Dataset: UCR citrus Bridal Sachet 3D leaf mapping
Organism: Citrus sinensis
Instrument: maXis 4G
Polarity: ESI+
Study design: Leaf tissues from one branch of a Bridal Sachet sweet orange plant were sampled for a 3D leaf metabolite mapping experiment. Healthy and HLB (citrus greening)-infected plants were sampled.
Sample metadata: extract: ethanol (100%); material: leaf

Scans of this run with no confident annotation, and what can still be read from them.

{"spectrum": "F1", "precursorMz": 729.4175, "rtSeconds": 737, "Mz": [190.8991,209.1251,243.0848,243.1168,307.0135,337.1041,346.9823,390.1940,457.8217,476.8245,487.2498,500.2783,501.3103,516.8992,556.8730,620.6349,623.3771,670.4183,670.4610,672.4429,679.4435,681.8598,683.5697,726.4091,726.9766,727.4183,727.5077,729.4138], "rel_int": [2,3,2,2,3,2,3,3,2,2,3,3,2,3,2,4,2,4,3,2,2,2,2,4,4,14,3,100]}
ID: Ion formula probably C36H66KO12+. Another ion of the same compound would help confirm this.

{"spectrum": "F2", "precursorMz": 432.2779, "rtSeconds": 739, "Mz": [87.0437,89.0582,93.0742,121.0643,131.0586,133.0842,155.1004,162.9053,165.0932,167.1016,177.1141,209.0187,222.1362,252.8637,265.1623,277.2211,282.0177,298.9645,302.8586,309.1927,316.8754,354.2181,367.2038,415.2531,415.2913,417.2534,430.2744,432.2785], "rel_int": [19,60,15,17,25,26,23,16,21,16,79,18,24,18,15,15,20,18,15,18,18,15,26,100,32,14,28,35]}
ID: Ion formula probably C18H42NO10+. The call may need more than this one scan.

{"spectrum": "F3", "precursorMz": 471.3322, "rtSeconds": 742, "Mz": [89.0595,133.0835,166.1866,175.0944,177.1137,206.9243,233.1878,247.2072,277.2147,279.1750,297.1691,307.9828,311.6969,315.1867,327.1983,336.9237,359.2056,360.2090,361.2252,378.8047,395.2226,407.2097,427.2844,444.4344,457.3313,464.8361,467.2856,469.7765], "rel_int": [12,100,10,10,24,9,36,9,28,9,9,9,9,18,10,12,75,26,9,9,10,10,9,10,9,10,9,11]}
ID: Ion formula probably C26H47O7+.
